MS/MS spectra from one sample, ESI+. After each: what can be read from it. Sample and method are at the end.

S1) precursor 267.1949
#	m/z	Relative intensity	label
1	53.0372	34	C4H5+
2	55.0533	89	C4H7+
3	56.0581	15
4	57.9321	19
5	65.0368	41	C5H5+
6	67.0546	79	C5H7+
7	77.0369	100	C6H5+ (loss of C10H22O3)
8	79.0500	18
9	81.0690	27	C6H9+ (loss of C10H18O3)
10	91.0551	24	C7H7+ (loss of C9H20O3)
11	93.0684	28	C7H9+ (loss of C9H18O3)
12	95.0504	17	C6H7O+ (loss of C10H20O2)
13	97.0601	19
14	105.0655	26
15	109.0618	24
16	117.0635	32
17	119.0612	7
18	121.0618	24
19	128.0529	7
20	139.0501	16
21	158.0743	30
Assignment: Tentative composition C16H27O3+. RT = 2.5 min

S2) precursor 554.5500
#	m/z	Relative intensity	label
1	55.0539	9	C4H7+
2	57.0336	6	C3H5O+
3	57.0696	100	C4H9+
4	58.0715	7
5	67.0555	8	C5H7+
6	70.0640	40
7	71.0841	23	C5H11+
8	72.0866	4
9	74.0592	5
10	83.0844	4
11	85.1011	7	C6H13+
12	87.0415	5
13	88.0744	32
14	89.0567	3
15	89.0763	3
16	95.0845	16	C7H11+
17	102.0875	7
18	158.0925	4
Assignment: Tentative composition C35H72NO3+. RT = 2.5 min

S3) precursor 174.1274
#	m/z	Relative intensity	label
1	50.0143	9
2	51.0233	66	C4H3+ (loss of C8H13N)
3	62.0116	7
4	63.0205	27
5	65.0378	42	C5H5+ (loss of C7H11N)
6	74.0148	12
7	76.0272	13
8	77.0371	100	C6H5+ (loss of C6H11N)
9	89.0365	52
10	90.0440	27
11	91.0555	30	C7H7+ (loss of C5H9N)
12	101.0344	11
13	102.0430	8
14	103.0513	21
15	115.0535	47	C9H7+ (loss of C3H9N)
16	116.0463	10
17	117.0574	13
18	126.0446	25
19	127.0535	7
20	128.0553	13
21	130.0619	13
22	132.0716	9
Assignment: Ion formula C12H16N+; adduct and structure open. This scan alone may not settle the call. RT = 2.5 min

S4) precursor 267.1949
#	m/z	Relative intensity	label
1	51.0221	19	C4H3+
2	53.0379	19	C4H5+
3	55.0165	15	C3H3O+
4	55.0525	100	C4H7+
5	56.0582	9
6	57.0680	34
7	58.0665	9
8	65.0386	40	C5H5+
9	67.0533	27	C5H7+
10	69.0312	13
11	77.0373	42	C6H5+ (loss of C10H22O3)
12	79.0536	33	C6H7+ (loss of C10H20O3)
13	93.0557	5	C3H9O3+ (loss of C13H18)
14	107.0472	13	C7H7O+ (loss of C9H20O2)
15	115.0491	23
16	121.0654	6	C8H9O+ (loss of C8H18O2)
17	127.0507	10
18	128.0585	7
19	140.0484	5
20	166.0592	7
21	167.0706	27	C9H11O3+ (loss of C7H16)
22	178.0753	6
Assignment: Tentative composition C16H27O3+. RT = 2.5 min

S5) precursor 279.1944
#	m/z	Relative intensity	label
1	53.0361	18
2	55.0191	15	C3H3O+
3	55.0535	84	C4H7+
4	56.0541	22
5	65.0365	15
6	67.0538	100	C5H7+
7	69.0671	23
8	77.0376	74	C6H5+
9	78.0401	26
10	78.9145	6
11	79.0538	18	C6H7+
12	80.0553	6
13	81.0697	7	C6H9+ (loss of C11H18O3)
14	91.0528	61	C7H7+ (loss of C10H20O3)
15	93.0494	22
16	95.0875	12
17	103.0543	18	C8H7+ (loss of C9H20O3)
18	115.0542	20	C9H7+ (loss of C8H20O3)
19	121.0616	48
20	134.0739	11
21	151.0508	9
22	166.0768	5
Assignment: Tentative composition C17H27O3+. RT = 2.5 min.
Candidates for C17H26O3 [M+H]+, with the chance of each: 0.20 Panaxytriol, C=CC(O)C#CC#CCC(O)C(O)CCCCCCC; 0.10 3-dodec-11-ynylidene-5-(hydroxymethyl)oxolan-2-one, C#CCCCCCCCCCC=C1CC(CO)OC1=O; 0.09 Panaxacol, CCCCCCCC(O)C(O)CC#CC#CC(=O)CC; 0.04 Oploxyne a, CCCCCCCC1OC1C(O)C#CC#CC(O)CC; 0.57 other

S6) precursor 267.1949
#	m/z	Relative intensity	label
1	53.0366	13
2	55.0163	18	C3H3O+
3	55.0540	85	C4H7+
4	57.0694	11	C4H9+
5	58.0645	14
6	59.0495	20	C3H7O+
7	65.0398	25	C5H5+
8	67.0553	40	C5H7+
9	77.0365	46
10	78.0443	29
11	79.0532	100	C6H7+ (loss of C10H20O3)
12	80.0542	14
13	81.0704	22	C6H9+ (loss of C10H18O3)
14	82.0724	22
15	89.0403	14
16	91.0539	40	C7H7+ (loss of C9H20O3)
17	92.0543	17
18	95.0846	15	C7H11+ (loss of C9H16O3)
19	107.0470	8
20	108.0578	11
21	115.0547	9	C9H7+ (loss of C7H20O3)
22	117.0770	11
Assignment: Tentative composition C16H27O3+. This scan alone may not settle the call. RT = 2.5 min

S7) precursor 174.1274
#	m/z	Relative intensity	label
1	50.0139	8
2	51.0223	100	C4H3+ (loss of C8H13N)
3	52.0261	4
4	53.0400	6	C4H5+ (loss of C8H11N)
5	61.0064	7
6	63.0226	9	C5H3+ (loss of C7H13N)
7	65.0384	80	C5H5+ (loss of C7H11N)
8	66.0436	9
9	74.0137	14
10	77.0386	98	C6H5+ (loss of C6H11N)
11	78.0420	13
12	89.0379	33	C7H5+ (loss of C5H11N)
13	91.0543	9	C7H7+ (loss of C5H9N)
14	102.0453	11
15	115.0538	37	C9H7+ (loss of C3H9N)
16	116.0569	10
17	117.0563	6
18	126.0422	5
19	130.0652	11	C9H8N+ (loss of C3H8)
20	140.0572	4
21	141.0508	7
22	144.0751	6
Assignment: [M+H]+ of C12H15N; best candidate, uncertain: 2,2,4-Trimethyl-1,2-dihydroquinoline, CC1=CC(C)(C)Nc2ccccc21. RT = 2.5 min.
Candidates for C12H15N [M+H]+, with the chance of each: 0.55 2,2,4-Trimethyl-1,2-dihydroquinoline, CC1=CC(C)(C)Nc2ccccc21; 0.45 other

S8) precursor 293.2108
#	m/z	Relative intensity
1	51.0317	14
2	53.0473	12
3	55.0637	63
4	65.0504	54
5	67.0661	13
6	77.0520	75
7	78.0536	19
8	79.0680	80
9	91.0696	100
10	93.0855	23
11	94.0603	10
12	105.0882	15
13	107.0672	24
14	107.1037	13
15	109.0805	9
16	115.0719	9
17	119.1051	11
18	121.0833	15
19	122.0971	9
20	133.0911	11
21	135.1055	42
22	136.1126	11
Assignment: Ion formula C18H29O3+; adduct and structure open. This scan alone may not settle the call. Much of the strong signal is not assigned to this ion. RT = 2.6 min

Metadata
Organism or sample type: Antarctic bacteria
MS platform: Agilent QTOF
Run details: medium: IMA
Project: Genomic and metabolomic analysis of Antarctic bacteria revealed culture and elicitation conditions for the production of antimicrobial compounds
